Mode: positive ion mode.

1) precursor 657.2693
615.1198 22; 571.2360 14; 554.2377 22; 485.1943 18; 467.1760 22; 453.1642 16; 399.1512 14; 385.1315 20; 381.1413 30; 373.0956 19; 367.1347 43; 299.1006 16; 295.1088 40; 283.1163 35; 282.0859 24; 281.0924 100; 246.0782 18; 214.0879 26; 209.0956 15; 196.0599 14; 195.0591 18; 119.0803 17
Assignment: Ion C29H46NaO15+, likely [M+Na]+ of C29H46O15; structure open. This ion alone may not settle the call. (p = 0.76). Observed at 2.0 min.
Peak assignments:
  209.0956: C15H13O+
  381.1413: C15H25O11+
  399.1512: C15H27O12+
  485.1943: C21H34NaO11+

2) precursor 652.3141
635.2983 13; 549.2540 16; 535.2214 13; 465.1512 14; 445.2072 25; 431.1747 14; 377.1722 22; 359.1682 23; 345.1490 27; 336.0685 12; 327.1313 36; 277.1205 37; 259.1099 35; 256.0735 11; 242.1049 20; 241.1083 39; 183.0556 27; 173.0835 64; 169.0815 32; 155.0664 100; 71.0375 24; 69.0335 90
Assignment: Ion formula probably C29H50NO15+. Likely class: Carboxylic acids and derivatives. This scan alone may not settle the call. (p = 0.83). Observed at 2.0 min.
Peak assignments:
  69.0335: C4H5O+
  256.0735: C18H10NO+
  259.1099: C19H15O+
  277.1205: C19H17O2+
  336.0685: C15H14NO8+
  345.1490: C23H21O3+
  359.1682: C17H27O8+
  431.1747: C16H31O13+
  445.2072: C21H33O10+
  549.2540: C25H41O13+

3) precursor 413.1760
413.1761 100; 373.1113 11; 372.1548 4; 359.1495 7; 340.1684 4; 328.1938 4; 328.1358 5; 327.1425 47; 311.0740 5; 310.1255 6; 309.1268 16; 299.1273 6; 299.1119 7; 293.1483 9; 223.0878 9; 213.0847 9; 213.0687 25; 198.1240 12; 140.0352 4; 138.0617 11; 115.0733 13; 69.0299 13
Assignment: Ion C18H30NaO9+, likely [M+Na]+ of C18H30O9; structure open. Likely class: Carboxylic acids and derivatives. This scan alone may not settle the call. (p = 0.88). Observed at 1.7 min.
Possible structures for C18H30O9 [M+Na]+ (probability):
  CCOC(=O)CC(C)OC(=O)CC(C)OC(=O)CC(C)OC(=O)CC(C)O (in silico), p=13%
  none of these, p=87%
Peak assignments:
  69.0299: C2H6NaO+
  115.0733: C6H11O2+
  309.1268: C14H22NaO6+
  311.0740: C12H16NaO8+
  413.1761: C18H30NaO9+ (precursor)

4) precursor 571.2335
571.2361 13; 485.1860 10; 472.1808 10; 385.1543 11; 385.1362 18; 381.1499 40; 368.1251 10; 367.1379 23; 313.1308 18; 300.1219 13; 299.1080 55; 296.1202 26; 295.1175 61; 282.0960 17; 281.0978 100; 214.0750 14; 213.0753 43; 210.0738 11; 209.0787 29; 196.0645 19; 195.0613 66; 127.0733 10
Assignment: Ion C25H40NaO13+, likely [M+Na]+ of C25H40O13; structure open. This scan alone may not settle the call. (p = 0.92). Observed at 1.9 min.
Possible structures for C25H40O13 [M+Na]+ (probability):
  COC(=O)CC(C)OC(=O)CC(C)OC(=O)CC(C)OC(=O)CC(C)OC(=O)CC(C)OC(=O)CC(C)O (in silico), p=16%
  CCC(O)C(=O)OC(CC)C(=O)OC(CC)C(=O)OC(CC)C(=O)OC(CC)C(=O)OC(CC)C(=O)OC, p=3%
  none of these, p=81%
Peak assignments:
  195.0613: C8H12NaO4+
  213.0753: C10H13O5+
  295.1175: C15H19O6+
  385.1362: C14H25O12+
  571.2361: C25H40NaO13+ (precursor)

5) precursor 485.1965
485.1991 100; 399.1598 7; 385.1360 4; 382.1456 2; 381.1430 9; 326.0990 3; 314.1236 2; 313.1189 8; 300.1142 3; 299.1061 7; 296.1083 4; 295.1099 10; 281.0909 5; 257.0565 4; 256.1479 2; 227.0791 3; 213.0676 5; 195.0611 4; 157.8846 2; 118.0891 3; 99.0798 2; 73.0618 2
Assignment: Ion formula C21H34NaO11+; adduct and structure open. This scan alone may not settle the call. Observed at 1.8 min.

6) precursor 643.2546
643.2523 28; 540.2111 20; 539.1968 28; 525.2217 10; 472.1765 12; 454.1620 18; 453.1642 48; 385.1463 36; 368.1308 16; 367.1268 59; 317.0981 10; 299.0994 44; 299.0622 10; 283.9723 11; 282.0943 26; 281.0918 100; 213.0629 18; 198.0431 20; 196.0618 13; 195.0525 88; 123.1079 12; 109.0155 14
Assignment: Ion formula C28H44NaO15+; adduct and structure open. This scan alone may not settle the call. Observed at 2.0 min.

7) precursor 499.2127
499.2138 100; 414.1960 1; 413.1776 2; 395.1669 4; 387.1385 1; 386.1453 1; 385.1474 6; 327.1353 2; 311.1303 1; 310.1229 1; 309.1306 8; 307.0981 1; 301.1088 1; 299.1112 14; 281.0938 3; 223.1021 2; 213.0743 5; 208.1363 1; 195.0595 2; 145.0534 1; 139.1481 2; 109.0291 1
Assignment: Ion C22H36NaO11+, likely [M+Na]+ of C22H36O11; structure open. This scan alone may not settle the call. (p = 0.91). Observed at 1.9 min.
Possible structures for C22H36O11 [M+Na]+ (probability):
  CCOC(=O)CC(C)OC(=O)CC(C)OC(=O)CC(C)OC(=O)CC(C)OC(=O)CC(C)O (in silico), p=18%
  none of these, p=82%
Peak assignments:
  109.0291: C6H5O2+
  139.1481: C10H19+
  307.0981: C10H20NaO9+
  311.1303: C12H23O9+
  499.2138: C22H36NaO11+ (precursor)

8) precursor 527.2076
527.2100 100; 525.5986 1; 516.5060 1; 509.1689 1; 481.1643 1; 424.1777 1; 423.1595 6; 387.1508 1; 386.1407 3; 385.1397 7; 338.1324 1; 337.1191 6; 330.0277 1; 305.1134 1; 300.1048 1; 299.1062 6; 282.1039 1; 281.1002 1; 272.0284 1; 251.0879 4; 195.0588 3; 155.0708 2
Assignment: Ion C23H36NaO12+, likely [M+Na]+ of C23H36O12; structure open. This ion alone may not settle the call. (p = 0.82). Observed at 1.9 min.
Peak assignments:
  155.0708: C8H11O3+
  251.0879: C11H16NaO5+
  299.1062: C12H20NaO7+
  387.1508: C14H27O12+
  481.1643: C21H30NaO11+ (loss of C2H6O)
  527.2100: C23H36NaO12+ (precursor)

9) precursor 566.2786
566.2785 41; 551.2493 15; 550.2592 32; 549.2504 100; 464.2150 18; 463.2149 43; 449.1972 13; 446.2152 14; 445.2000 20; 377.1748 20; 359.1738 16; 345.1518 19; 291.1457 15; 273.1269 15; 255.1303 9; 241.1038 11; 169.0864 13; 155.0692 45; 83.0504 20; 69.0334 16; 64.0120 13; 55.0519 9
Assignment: Ion C25H44NO13+, likely [M+NH4]+ of C25H40O13; structure open. Likely class: Carboxylic acids and derivatives. This scan alone may not settle the call. (p = 0.92). Observed at 1.9 min.
Possible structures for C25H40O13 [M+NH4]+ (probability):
  COC(=O)CC(C)OC(=O)CC(C)OC(=O)CC(C)OC(=O)CC(C)OC(=O)CC(C)OC(=O)CC(C)O (in silico), p=18%
  none of these, p=82%
Peak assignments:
  69.0334: C4H5O+
  83.0504: C5H7O+
  155.0692: C8H11O3+
  169.0864: C9H13O3+
  241.1038: C12H17O5+
  273.1269: C20H17O+
  345.1518: C16H25O8+
  446.2152: C24H32NO7+
  449.1972: C20H33O11+
  463.2149: C21H35O11+
  464.2150: C20H34NO11+
  549.2504: C25H41O13+ (loss of NH3)
  566.2785: C25H44NO13+ (precursor)

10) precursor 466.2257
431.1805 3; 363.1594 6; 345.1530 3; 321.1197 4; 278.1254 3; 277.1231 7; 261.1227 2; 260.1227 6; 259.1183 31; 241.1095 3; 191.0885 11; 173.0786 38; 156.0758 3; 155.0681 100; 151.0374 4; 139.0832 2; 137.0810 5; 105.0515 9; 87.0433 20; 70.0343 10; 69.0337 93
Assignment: Ion formula C20H36NO11+; adduct and structure open. (p = 1.00). Observed at 1.7 min.
Peak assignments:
  69.0337: C4H5O+
  87.0433: C4H7O2+
  137.0810: C5H13O4+
  173.0786: C8H13O4+
  259.1183: C12H19O6+

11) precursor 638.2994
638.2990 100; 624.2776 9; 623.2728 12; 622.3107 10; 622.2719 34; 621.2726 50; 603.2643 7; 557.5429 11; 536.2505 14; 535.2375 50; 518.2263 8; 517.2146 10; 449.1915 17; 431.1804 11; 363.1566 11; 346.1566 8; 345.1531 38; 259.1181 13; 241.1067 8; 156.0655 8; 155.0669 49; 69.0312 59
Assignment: Ion formula C28H48NO15+; adduct and structure open. Likely class: Carboxylic acids and derivatives. (p = 0.98). Observed at 2.0 min.
Peak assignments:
  156.0655: C7H10NO3+
  241.1067: C12H17O5+
  259.1181: C12H19O6+
  345.1531: C16H25O8+
  518.2263: C23H36NO12+
  535.2375: C24H39O13+
  603.2643: C28H43O14+ (loss of H2O + NH3)
  621.2726: C28H45O15+ (loss of NH3)
  622.2719: C27H44NO15+ (loss of CH4)
  638.2990: C28H48NO15+ (precursor)

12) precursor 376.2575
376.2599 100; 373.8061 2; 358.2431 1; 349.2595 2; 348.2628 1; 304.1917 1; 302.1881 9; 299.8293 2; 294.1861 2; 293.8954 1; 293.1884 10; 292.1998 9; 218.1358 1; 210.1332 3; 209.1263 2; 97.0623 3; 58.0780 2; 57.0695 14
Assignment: Ion C21H34N3O3+, likely [M+H]+ of C21H33N3O3; structure open. (p = 0.85). Observed at 2.1 min.
Possible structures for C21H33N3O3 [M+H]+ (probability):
  CC(C)(C)C(=O)Nc1cc(NC(=O)C(C)(C)C)cc(NC(=O)C(C)(C)C)c1, p=53%
  CC(C)(C)C(=O)Nc1cccc(NC(=O)C(C)(C)C)c1NC(=O)C(C)(C)C, p=5%
  N-[3,5-bis(2-methylbutanoylamino)phenyl]-2-methylbutanamide, CCC(C)C(=O)Nc1cc(NC(=O)C(C)CC)cc(NC(=O)C(C)CC)c1, p=4%
  none of these, p=38%
Peak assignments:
  57.0695: C4H9+
  209.1263: C11H17N2O2+
  292.1998: C16H26N3O2+ (loss of C5H8O)
  294.1861: C20H24NO+ (loss of CH10N2O2)
  302.1881: C17H24N3O2+ (loss of C4H10O)
  348.2628: C20H34N3O2+ (loss of CO)
  376.2599: C21H34N3O3+ (precursor)

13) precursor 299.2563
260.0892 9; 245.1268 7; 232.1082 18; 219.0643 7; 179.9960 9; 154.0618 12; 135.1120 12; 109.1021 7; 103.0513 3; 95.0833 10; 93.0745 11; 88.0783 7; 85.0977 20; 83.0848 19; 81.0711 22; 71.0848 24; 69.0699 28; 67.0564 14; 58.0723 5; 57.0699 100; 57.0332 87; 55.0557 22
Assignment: Likely the lipid MG 15:0 (C18H36O4, [M+H-H2O]+). (p = 0.77). Observed at 2.1 min.
Peak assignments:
  55.0557: C4H7+
  57.0332: C3H5O+
  57.0699: C4H9+
  69.0699: C5H9+
  71.0848: C5H11+
  81.0711: C6H9+
  83.0848: C6H11+
  109.1021: C8H13+

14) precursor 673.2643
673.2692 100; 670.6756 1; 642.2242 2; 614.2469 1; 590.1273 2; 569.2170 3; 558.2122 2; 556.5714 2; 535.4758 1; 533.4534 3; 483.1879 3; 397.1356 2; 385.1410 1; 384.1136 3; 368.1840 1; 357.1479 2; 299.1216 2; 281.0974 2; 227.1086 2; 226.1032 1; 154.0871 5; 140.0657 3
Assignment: Mass differences fit CH5N to 642.2242. By mass alone: 154.0871 C8H12NO2+. No formula scored well. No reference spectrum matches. Observed at 1.7 min.

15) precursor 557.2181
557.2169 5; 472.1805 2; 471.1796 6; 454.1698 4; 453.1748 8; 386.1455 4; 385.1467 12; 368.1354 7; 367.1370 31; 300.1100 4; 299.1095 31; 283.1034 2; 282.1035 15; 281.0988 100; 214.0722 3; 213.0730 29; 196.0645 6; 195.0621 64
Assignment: [M+Na]+ of C24H38O13, probably CC(O)CC(=O)OC(C)CC(=O)OC(C)CC(=O)OC(C)CC(=O)OC(C)CC(=O)OC(C)CC(=O)O. (p = 0.78). Observed at 1.8 min.
Possible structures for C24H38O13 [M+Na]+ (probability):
  CC(O)CC(=O)OC(C)CC(=O)OC(C)CC(=O)OC(C)CC(=O)OC(C)CC(=O)OC(C)CC(=O)O, p=78%
  none of these, p=22%
Peak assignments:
  195.0621: C8H12NaO4+
  471.1796: C20H32NaO11+ (loss of C4H6O2)
  557.2169: C24H38NaO13+ (precursor)

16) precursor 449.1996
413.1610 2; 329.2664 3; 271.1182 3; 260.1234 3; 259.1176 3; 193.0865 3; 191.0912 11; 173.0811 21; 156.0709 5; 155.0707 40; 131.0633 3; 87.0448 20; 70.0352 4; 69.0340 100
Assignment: [M+H]+ of C20H32O11, probably CC(O)CC(=O)OC(C)CC(=O)OC(C)CC(=O)OC(C)CC(=O)OC(C)CC(=O)O. Likely class: Carboxylic acids and derivatives. (p = 0.75). Observed at 1.7 min.
Possible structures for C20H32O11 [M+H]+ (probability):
  CC(O)CC(=O)OC(C)CC(=O)OC(C)CC(=O)OC(C)CC(=O)OC(C)CC(=O)O, p=75%
  none of these, p=25%
Peak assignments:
  69.0340: C4H5O+
  87.0448: C4H7O2+
  155.0707: C8H11O3+
  173.0811: C8H13O4+
  191.0912: C8H15O5+

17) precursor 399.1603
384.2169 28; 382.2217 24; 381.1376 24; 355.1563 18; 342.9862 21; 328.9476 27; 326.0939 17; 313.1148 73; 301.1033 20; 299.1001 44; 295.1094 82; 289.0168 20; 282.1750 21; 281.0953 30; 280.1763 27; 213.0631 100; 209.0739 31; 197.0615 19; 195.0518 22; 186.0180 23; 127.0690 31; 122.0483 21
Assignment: Ion formula C17H28NaO9+; adduct and structure open. This scan alone may not settle the call. Much of the strong signal is not assigned to this ion. Observed at 1.7 min.

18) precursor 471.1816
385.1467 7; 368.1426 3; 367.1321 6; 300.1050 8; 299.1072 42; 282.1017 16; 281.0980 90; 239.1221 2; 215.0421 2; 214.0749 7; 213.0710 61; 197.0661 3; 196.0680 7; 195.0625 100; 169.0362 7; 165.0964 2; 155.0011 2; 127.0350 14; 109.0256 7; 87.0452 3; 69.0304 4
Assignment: [M+Na]+ of C20H32O11, probably CC(O)CC(=O)OC(C)CC(=O)OC(C)CC(=O)OC(C)CC(=O)OC(C)CC(=O)O. (p = 0.75). Observed at 1.7 min.
Possible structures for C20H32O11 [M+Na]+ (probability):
  CC(O)CC(=O)OC(C)CC(=O)OC(C)CC(=O)OC(C)CC(=O)OC(C)CC(=O)O, p=75%
  none of these, p=25%
Peak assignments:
  109.0256: C4H6NaO2+
  127.0350: C4H8NaO3+
  195.0625: C8H12NaO4+
  281.0980: C12H18NaO6+
  299.1072: C12H20NaO7+
  367.1321: C16H24NaO8+

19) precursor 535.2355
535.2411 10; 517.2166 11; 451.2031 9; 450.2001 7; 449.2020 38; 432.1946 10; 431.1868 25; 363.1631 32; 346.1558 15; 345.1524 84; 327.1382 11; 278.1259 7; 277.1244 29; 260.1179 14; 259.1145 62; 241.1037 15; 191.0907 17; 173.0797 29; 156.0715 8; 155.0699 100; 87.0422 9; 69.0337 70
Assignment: [M+H]+ of C24H38O13; best candidate, uncertain: CC(O)CC(=O)OC(C)CC(=O)OC(C)CC(=O)OC(C)CC(=O)OC(C)CC(=O)OC(C)CC(=O)O. (p = 0.62). Observed at 1.8 min.
Possible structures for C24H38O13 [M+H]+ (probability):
  CC(O)CC(=O)OC(C)CC(=O)OC(C)CC(=O)OC(C)CC(=O)OC(C)CC(=O)OC(C)CC(=O)O, p=62%
  none of these, p=38%
Peak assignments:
  69.0337: C4H5O+
  87.0422: C4H7O2+
  155.0699: C8H11O3+
  173.0797: C8H13O4+
  191.0907: C8H15O5+
  259.1145: C12H19O6+
  277.1244: C12H21O7+
  345.1524: C16H25O8+
  363.1631: C16H27O9+
  431.1868: C20H31O10+
  449.2020: C20H33O11+ (loss of C4H6O2)
  535.2411: C24H39O13+ (precursor)

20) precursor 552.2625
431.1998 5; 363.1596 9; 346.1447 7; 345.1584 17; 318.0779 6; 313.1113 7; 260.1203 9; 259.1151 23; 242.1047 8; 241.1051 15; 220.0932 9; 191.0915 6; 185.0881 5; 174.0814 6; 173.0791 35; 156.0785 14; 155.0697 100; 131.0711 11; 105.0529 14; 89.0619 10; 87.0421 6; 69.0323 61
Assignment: [M+NH4]+ of C24H38O13; best candidate, uncertain: CC(O)CC(=O)OC(C)CC(=O)OC(C)CC(=O)OC(C)CC(=O)OC(C)CC(=O)OC(C)CC(=O)O. This scan alone may not settle the call. (p = 0.70). Observed at 1.9 min.
Possible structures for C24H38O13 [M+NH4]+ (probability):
  CC(O)CC(=O)OC(C)CC(=O)OC(C)CC(=O)OC(C)CC(=O)OC(C)CC(=O)OC(C)CC(=O)O, p=70%
  none of these, p=30%
Peak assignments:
  69.0323: C4H5O+
  87.0421: C4H7O2+
  105.0529: C4H9O3+
  131.0711: C6H11O3+
  155.0697: C8H11O3+
  173.0791: C8H13O4+
  191.0915: C8H15O5+
  241.1051: C12H17O5+
  259.1151: C12H19O6+
  313.1113: C11H21O10+

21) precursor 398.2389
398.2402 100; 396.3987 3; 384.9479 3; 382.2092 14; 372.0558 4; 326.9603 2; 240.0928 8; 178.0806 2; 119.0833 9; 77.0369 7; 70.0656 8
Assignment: [M+Na]+ of C21H33N3O3; a weak lead is CC(C)(C)C(=O)Nc1cc(NC(=O)C(C)(C)C)cc(NC(=O)C(C)(C)C)c1 or something close to it. This ion alone may not settle the call. (p = 0.50). Observed at 2.1 min.
Peak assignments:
  70.0656: C4H8N+
  382.2092: C20H29N3NaO3+ (loss of CH4)
  398.2402: C21H33N3NaO3+ (precursor)

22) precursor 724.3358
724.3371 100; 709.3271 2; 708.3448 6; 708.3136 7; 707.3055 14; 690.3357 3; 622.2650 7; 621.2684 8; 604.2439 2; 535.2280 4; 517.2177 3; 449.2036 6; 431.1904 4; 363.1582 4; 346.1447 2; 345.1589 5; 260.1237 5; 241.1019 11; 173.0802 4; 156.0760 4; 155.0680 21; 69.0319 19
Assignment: Ion formula C32H54NO17+; adduct and structure open. Likely class: Carboxylic acids and derivatives. This scan alone may not settle the call. (p = 0.94). Observed at 2.1 min.
Peak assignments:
  69.0319: C4H5O+
  173.0802: C8H13O4+
  241.1019: C19H13+
  346.1447: C22H20NO3+
  363.1582: C23H23O4+
  431.1904: C20H31O10+
  449.2036: C20H33O11+
  604.2439: C23H42NO17+
  621.2684: C28H45O15+
  622.2650: C27H44NO15+
  707.3055: C32H51O17+ (loss of NH3)
  724.3371: C32H54NO17+ (precursor)

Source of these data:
Species: Antarctic bacteria
Acquired on: Agilent QTOF
Preparation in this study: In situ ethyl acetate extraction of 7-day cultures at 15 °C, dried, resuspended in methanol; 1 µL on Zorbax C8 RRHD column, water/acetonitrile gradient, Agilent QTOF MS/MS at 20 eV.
Medium: R2YE
Treatment: sodium nitroprusside (SNP)
Data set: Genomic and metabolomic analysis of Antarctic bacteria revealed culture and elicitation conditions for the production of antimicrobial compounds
Tags: Metabolome, Antarctic, Bacteria
MassIVE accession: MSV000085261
